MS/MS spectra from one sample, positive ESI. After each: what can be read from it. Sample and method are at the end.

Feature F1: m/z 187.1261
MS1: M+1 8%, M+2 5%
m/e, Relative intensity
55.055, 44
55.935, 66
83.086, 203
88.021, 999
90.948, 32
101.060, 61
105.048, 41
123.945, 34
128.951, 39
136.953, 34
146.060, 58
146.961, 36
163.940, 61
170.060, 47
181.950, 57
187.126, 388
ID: [M+H]+ of C9H18N2S; a weak lead is 3-cyclohexyl-1,1-dimethylthiourea, CN(C)C(=S)NC1CCCCC1 or something close to it. tR 5.2 min. Energy setting: 30.
Chance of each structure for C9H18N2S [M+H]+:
  46% 3-cyclohexyl-1,1-dimethylthiourea, CN(C)C(=S)NC1CCCCC1
  54% other
Fragment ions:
  187.126: precursor
  105.048: C3H9N2S+ (C6H10 lost)
  88.021: C3H6NS+ (C6H13N lost)
  83.086: C6H11+
  55.055: C4H7+

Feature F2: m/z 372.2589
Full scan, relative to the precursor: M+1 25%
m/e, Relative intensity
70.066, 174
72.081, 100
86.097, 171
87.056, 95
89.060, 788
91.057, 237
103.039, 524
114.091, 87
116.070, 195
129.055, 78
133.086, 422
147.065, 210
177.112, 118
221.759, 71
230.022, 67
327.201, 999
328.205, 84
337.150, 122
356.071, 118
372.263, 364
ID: Best ion formula, uncertain: C16H38NO8+. tR 5.1 min. Energy setting: 30.
Fragment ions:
  372.263: precursor
  327.201: C14H31O8+ (C2H7N lost)
  177.112: C8H17O4+
  147.065: C6H11O4+
  133.086: C6H13O3+
  129.055: C6H9O3+
  103.039: C4H7O3+
  89.060: C4H9O2+

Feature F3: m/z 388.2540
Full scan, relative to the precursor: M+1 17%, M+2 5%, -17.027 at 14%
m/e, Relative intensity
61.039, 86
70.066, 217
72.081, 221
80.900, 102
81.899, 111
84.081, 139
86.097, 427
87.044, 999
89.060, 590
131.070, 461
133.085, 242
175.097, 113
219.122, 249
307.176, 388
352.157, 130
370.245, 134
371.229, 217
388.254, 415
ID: Best ion formula, uncertain: C16H38NO9+. tR 5.1 min. Energy setting: 30.
Fragment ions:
  388.254: precursor
  307.176: C14H27O7+ (C2H11NO2 lost)
  175.097: C8H15O4+
  133.085: C6H13O3+
  131.070: C6H11O3+
  89.060: C4H9O2+
  87.044: C4H7O2+

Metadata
Mass spectrometer: Thermo Scientific Q Exactive Plus
